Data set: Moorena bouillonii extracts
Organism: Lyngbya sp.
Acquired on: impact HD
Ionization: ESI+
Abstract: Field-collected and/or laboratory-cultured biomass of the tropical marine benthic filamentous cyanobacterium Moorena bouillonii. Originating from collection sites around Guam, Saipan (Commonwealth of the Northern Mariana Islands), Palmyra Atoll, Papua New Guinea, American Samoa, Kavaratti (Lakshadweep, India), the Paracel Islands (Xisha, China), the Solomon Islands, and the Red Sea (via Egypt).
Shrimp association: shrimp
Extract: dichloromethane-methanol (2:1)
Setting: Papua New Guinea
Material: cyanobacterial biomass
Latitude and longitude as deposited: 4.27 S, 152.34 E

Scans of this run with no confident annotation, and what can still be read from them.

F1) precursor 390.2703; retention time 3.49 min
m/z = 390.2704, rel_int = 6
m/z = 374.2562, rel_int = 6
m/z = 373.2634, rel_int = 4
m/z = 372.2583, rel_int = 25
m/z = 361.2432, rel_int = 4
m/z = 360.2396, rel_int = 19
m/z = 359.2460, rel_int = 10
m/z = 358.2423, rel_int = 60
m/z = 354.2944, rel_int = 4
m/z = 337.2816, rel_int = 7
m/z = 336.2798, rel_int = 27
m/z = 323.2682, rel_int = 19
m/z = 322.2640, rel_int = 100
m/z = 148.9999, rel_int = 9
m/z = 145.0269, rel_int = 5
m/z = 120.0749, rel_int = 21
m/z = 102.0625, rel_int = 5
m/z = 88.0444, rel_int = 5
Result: Losses from the precursor: H2O to 372.2583, CH4O to 358.2423.

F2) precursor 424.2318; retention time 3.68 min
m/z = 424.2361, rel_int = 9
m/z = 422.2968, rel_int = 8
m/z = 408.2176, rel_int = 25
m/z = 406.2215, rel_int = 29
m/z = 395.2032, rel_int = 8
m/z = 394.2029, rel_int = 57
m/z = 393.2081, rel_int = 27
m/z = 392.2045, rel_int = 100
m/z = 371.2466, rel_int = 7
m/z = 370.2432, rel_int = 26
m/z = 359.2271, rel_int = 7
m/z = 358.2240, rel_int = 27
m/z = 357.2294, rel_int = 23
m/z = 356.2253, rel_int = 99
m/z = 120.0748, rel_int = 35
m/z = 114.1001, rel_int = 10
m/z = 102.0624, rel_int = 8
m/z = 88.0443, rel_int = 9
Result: Losses from the precursor: H2O to 406.2215, CH4O to 392.2045.

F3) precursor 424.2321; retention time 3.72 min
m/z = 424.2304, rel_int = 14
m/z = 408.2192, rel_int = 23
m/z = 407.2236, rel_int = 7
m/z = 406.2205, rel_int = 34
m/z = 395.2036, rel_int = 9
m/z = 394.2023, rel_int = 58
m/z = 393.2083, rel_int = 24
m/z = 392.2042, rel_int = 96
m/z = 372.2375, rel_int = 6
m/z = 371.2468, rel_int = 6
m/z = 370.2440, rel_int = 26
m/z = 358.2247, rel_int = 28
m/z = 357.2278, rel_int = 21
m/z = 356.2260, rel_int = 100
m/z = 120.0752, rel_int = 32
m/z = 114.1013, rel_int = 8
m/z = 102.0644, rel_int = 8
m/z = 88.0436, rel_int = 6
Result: Losses from the precursor: H2O to 406.2205, CH4O to 392.2042.

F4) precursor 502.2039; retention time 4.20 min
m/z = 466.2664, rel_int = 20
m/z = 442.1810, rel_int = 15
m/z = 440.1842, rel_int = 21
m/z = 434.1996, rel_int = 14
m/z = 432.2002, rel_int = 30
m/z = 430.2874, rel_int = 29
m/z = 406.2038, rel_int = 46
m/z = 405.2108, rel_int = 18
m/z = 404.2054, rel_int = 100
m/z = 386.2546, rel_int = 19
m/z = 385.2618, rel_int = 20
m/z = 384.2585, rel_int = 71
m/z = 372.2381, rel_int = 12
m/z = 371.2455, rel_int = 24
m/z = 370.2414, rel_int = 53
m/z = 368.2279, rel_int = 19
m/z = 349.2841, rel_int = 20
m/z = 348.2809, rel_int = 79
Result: Losses from the precursor: C2H4O2 to 442.1810.

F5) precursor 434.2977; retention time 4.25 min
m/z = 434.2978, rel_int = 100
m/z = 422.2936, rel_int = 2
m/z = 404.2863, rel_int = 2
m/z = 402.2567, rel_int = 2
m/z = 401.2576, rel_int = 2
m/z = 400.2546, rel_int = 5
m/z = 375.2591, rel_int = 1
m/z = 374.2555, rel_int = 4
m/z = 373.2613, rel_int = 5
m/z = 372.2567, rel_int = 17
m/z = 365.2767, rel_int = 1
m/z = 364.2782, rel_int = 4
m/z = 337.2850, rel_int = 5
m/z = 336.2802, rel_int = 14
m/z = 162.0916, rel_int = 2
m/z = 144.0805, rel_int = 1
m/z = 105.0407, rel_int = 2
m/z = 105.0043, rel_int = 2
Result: Losses from the precursor: CH2O to 404.2863. Fragments with one fitting formula: 144.0805 C10H10N+.

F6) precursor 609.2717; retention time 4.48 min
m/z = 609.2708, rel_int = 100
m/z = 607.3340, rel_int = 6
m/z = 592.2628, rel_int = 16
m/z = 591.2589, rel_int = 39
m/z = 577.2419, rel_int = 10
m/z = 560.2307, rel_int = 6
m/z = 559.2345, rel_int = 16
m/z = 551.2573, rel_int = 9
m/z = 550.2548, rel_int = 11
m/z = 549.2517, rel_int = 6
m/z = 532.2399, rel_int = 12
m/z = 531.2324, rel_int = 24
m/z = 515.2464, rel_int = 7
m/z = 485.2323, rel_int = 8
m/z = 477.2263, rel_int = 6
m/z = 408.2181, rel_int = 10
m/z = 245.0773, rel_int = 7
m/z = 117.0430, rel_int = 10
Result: C35H37N4O6+; most likely C35H36N4O6 as [M+H]+. No structure assigned.

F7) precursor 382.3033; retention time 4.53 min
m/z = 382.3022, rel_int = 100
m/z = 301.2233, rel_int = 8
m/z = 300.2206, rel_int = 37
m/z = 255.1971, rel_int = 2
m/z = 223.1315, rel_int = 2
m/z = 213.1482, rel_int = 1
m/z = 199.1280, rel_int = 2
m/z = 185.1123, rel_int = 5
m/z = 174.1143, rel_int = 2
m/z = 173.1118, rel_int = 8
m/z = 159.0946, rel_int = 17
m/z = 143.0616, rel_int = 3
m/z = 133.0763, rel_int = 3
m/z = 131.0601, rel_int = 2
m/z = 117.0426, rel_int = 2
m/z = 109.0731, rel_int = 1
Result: Fragments with one fitting formula: 133.0763 C8H9N2+, 131.0601 C8H7N2+.

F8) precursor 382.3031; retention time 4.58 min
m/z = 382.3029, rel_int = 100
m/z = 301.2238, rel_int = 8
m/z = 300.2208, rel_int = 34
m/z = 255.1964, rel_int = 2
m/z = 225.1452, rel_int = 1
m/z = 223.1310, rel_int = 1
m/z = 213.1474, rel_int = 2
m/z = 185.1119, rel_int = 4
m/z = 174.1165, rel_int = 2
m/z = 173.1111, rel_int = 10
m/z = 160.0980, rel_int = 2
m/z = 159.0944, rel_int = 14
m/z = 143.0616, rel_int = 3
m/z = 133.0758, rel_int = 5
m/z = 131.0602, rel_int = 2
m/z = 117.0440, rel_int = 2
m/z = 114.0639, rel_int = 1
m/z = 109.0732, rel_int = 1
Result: Fragments with one fitting formula: 133.0758 C8H9N2+, 131.0602 C8H7N2+.

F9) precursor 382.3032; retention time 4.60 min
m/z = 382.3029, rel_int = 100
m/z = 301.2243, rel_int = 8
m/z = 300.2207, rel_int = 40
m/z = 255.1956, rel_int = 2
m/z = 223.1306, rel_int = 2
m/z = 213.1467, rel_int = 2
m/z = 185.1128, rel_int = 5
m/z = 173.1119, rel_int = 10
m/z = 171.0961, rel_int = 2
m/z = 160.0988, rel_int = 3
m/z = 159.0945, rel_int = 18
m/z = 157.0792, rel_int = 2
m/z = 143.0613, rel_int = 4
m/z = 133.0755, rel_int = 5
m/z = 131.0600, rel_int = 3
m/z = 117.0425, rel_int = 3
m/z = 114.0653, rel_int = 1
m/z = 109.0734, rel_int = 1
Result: Fragments with one fitting formula: 133.0755 C8H9N2+, 131.0600 C8H7N2+.

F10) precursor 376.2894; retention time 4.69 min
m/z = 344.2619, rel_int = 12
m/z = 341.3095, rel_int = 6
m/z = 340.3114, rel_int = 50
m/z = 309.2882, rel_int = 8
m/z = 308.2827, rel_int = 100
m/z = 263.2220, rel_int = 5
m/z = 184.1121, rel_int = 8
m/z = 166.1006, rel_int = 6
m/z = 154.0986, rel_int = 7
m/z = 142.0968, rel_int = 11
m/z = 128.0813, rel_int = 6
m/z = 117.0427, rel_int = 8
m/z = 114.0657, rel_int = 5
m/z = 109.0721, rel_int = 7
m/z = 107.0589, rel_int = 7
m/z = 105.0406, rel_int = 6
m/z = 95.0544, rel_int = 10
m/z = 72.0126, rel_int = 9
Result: Losses from the precursor: CH4O to 344.2619, HCl to 340.3114. Fragments with one fitting formula: 128.0813 C5H10N3O+, 114.0657 C4H8N3O+.

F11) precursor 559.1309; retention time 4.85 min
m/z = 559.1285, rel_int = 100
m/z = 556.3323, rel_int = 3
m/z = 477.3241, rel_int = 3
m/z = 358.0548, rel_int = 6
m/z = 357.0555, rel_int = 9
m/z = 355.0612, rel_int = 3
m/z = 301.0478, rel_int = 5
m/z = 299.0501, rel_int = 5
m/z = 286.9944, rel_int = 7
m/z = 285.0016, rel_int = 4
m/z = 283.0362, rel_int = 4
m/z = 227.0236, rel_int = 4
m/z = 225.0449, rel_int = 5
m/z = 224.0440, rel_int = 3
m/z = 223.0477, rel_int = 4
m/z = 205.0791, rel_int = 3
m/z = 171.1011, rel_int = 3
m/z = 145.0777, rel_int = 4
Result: Best ion formula, uncertain: C26H25ClN6NaO3S+. A better scan would help confirm this. Estimated probability 0.65.
Assigned peaks: 559.1285: C26H25ClN6NaO3S+ precursor; 286.9944: C10H5ClN4NaO3+; 205.0791: C11H13N2S+; 171.1011: C9H15O3+; 145.0777: C8H14Cl+
Structure candidates for C26H25ClN6O3S [M+Na]+, most likely first: N#CCCN(C1CCCC1)S(=O)(=O)c1ccc(Nc2ncc3c(n2)-c2ccc(Cl)cc2NC(=O)C3)cc1, p=8%; [C-]#[N+]CCN(C1CCCC1)S(=O)(=O)c1ccc(Nc2ncc3c(n2)-c2ccc(Cl)cc2NC(=O)C3)cc1, p=3%; none of these, p=89%

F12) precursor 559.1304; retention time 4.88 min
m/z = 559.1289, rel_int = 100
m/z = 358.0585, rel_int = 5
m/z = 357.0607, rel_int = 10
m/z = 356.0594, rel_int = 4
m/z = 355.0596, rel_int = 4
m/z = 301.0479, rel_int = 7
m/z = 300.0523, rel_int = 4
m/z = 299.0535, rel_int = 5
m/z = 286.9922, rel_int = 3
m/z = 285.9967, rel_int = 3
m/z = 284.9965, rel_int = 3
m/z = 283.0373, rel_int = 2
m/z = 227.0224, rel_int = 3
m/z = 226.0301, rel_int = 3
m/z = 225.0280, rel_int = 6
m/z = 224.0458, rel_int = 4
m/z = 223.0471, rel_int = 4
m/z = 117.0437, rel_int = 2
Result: Best ion formula, uncertain: C26H25ClN6NaO3S+. A better scan would help confirm this. Estimated probability 0.73.
Assigned peaks: 559.1289: C26H25ClN6NaO3S+ precursor; 117.0437: C7H5N2+
Structure candidates for C26H25ClN6O3S [M+Na]+, most likely first: N#CCCN(C1CCCC1)S(=O)(=O)c1ccc(Nc2ncc3c(n2)-c2ccc(Cl)cc2NC(=O)C3)cc1, p=8%; [C-]#[N+]CCN(C1CCCC1)S(=O)(=O)c1ccc(Nc2ncc3c(n2)-c2ccc(Cl)cc2NC(=O)C3)cc1, p=3%; none of these, p=89%

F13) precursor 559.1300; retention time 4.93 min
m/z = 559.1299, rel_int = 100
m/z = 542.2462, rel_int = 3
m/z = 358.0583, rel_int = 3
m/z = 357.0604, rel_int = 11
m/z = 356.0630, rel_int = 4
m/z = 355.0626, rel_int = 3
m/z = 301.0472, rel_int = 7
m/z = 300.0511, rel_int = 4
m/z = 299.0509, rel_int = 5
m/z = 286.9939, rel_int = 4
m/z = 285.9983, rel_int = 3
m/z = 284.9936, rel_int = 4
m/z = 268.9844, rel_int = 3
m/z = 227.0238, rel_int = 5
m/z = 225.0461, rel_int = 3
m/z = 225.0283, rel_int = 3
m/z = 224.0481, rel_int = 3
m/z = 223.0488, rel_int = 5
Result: Best ion formula, uncertain: C26H25ClN6NaO3S+. A better scan would help confirm this. Estimated probability 0.74.
Assigned peaks: 559.1299: C26H25ClN6NaO3S+ precursor; 285.9983: C11H6ClN3NaO3+
Structure candidates for C26H25ClN6O3S [M+Na]+, most likely first: N#CCCN(C1CCCC1)S(=O)(=O)c1ccc(Nc2ncc3c(n2)-c2ccc(Cl)cc2NC(=O)C3)cc1, p=8%; [C-]#[N+]CCN(C1CCCC1)S(=O)(=O)c1ccc(Nc2ncc3c(n2)-c2ccc(Cl)cc2NC(=O)C3)cc1, p=3%; none of these, p=89%

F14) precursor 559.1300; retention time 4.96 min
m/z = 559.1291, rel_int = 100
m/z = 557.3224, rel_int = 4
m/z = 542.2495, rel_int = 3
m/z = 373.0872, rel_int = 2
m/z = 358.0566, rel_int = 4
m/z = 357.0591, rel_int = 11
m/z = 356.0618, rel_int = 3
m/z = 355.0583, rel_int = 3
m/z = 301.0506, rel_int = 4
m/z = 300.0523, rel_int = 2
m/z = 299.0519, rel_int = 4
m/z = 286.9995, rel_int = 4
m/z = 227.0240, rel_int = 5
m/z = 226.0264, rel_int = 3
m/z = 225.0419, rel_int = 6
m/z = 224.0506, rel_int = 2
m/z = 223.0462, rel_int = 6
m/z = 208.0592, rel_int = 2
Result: Best ion formula, uncertain: C26H25ClN6NaO3S+. A better scan would help confirm this. Estimated probability 0.74.
Assigned peaks: 559.1291: C26H25ClN6NaO3S+ precursor; 357.0591: C22H13O3S+; 356.0618: C18H15ClN3OS+; 299.0519: C20H11OS+; 223.0462: C6H9ClN6Na+
Structure candidates for C26H25ClN6O3S [M+Na]+, most likely first: N#CCCN(C1CCCC1)S(=O)(=O)c1ccc(Nc2ncc3c(n2)-c2ccc(Cl)cc2NC(=O)C3)cc1, p=8%; [C-]#[N+]CCN(C1CCCC1)S(=O)(=O)c1ccc(Nc2ncc3c(n2)-c2ccc(Cl)cc2NC(=O)C3)cc1, p=3%; none of these, p=89%

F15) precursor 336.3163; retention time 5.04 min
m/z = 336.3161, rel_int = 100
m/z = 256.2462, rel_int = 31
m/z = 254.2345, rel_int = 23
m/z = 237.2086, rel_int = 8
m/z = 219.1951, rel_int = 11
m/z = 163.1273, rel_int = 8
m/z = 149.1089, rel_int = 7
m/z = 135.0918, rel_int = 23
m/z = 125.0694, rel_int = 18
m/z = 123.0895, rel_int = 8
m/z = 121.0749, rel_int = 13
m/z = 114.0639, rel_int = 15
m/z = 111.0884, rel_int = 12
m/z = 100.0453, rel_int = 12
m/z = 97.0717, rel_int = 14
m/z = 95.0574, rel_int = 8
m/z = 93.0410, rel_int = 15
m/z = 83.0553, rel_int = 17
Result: Fragments with one fitting formula: 135.0918 C8H11N2+.

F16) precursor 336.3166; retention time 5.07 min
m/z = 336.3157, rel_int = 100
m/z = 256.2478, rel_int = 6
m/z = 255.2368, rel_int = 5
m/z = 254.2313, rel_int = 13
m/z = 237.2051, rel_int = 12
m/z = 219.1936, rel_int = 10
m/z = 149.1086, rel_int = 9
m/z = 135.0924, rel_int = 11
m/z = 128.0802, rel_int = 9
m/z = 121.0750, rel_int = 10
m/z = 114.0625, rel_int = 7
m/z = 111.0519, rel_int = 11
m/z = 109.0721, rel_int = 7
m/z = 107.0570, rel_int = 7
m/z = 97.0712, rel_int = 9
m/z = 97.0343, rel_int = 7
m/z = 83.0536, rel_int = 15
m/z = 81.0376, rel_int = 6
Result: Unassigned.

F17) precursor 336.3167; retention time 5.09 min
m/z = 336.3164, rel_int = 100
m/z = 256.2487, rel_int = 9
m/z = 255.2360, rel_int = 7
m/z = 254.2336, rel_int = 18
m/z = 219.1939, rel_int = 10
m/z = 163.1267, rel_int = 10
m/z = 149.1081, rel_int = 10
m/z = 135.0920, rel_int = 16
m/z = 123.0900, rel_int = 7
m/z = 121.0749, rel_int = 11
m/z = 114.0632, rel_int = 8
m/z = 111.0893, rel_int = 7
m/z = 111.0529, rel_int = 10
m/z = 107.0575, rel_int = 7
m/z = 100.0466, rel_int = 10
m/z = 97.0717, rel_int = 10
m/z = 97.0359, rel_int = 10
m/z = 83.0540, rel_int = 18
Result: Fragments with one fitting formula: 135.0920 C8H11N2+.

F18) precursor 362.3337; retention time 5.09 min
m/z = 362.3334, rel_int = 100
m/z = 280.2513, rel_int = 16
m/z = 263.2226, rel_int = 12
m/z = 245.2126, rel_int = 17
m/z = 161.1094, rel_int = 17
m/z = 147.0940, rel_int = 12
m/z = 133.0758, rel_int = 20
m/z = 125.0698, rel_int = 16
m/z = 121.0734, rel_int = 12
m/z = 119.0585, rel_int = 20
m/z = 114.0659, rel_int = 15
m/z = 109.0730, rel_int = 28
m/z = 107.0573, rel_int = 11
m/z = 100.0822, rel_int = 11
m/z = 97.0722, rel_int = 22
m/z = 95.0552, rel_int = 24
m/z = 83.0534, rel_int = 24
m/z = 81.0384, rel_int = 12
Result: Fragments with one fitting formula: 133.0758 C8H9N2+, 114.0659 C4H8N3O+.

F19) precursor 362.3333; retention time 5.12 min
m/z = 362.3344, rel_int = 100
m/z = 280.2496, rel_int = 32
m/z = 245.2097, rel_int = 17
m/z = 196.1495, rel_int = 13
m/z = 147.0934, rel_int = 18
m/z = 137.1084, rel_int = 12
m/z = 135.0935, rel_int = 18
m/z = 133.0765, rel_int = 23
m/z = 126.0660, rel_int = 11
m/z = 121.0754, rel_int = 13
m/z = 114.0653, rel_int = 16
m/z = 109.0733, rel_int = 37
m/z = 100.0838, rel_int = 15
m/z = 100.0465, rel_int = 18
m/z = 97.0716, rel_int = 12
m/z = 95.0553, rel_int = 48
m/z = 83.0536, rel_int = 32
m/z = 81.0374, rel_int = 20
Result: Fragments with one fitting formula: 133.0765 C8H9N2+, 126.0660 C5H8N3O+.

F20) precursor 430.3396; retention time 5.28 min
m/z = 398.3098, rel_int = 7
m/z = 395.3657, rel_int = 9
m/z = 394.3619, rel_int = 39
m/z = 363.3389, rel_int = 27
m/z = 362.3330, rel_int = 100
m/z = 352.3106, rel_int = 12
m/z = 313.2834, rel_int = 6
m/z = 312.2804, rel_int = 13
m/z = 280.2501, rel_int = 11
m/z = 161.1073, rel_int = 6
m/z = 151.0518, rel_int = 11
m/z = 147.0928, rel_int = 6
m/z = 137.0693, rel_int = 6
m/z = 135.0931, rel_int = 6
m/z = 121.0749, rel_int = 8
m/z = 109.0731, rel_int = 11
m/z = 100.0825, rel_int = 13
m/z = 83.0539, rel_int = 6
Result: Losses from the precursor: HCl to 394.3619. Fragments with one fitting formula: 161.1073 C10H13N2+.

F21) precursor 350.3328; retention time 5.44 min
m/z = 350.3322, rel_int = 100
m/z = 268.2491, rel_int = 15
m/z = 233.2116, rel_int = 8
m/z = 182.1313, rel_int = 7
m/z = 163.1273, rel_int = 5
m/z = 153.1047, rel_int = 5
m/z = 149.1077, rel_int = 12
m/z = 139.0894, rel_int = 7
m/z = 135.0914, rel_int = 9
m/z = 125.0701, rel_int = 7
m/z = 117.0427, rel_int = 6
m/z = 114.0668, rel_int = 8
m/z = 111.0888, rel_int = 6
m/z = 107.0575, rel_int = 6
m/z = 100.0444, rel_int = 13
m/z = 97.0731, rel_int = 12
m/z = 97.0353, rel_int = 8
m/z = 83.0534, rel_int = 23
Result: Fragments with one fitting formula: 149.1077 C9H13N2+, 135.0914 C8H11N2+.

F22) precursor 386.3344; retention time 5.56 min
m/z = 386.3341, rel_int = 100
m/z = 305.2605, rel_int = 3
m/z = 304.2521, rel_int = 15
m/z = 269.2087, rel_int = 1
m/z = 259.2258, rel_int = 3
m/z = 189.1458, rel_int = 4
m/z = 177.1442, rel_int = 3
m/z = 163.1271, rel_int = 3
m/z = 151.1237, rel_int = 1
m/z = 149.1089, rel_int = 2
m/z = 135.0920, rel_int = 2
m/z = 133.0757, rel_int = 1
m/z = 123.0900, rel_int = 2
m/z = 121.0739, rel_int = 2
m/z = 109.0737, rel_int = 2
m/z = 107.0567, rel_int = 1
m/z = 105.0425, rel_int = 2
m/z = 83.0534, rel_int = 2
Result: Fragments with one fitting formula: 135.0920 C8H11N2+, 133.0757 C8H9N2+.

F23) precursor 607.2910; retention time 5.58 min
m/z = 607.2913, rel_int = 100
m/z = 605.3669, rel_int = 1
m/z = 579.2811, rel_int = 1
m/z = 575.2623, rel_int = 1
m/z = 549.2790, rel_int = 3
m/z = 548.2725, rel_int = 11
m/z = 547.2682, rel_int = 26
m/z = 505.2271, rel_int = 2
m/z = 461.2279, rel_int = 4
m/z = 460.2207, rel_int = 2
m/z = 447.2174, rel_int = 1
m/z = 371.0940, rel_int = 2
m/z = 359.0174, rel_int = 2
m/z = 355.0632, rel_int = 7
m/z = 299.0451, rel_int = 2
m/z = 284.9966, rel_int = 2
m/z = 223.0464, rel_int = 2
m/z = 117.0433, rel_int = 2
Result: Best ion formula, uncertain: C36H39N4O5+. A better scan would help confirm this.

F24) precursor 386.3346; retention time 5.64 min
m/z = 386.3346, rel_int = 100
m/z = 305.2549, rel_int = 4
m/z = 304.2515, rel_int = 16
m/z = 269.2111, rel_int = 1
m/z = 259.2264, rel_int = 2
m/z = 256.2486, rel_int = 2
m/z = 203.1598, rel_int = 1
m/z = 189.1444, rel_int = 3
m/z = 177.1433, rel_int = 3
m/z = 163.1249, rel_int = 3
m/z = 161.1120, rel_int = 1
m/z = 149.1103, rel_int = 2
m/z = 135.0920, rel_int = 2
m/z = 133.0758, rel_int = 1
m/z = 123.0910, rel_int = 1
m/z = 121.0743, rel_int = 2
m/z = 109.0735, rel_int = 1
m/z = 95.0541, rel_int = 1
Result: Fragments with one fitting formula: 135.0920 C8H11N2+, 133.0758 C8H9N2+.

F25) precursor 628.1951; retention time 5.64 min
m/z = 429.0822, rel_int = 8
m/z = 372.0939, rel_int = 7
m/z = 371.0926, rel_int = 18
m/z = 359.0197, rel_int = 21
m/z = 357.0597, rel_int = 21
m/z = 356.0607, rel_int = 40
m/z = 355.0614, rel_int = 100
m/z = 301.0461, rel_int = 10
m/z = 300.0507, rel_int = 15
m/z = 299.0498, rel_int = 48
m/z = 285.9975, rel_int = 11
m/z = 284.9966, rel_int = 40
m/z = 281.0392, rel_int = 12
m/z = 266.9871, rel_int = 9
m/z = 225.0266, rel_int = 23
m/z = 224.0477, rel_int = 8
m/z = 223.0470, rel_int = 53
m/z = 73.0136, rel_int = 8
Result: Ranked ion formulas (unconfirmed): C31H35NO11P+ (93% of fragment height).
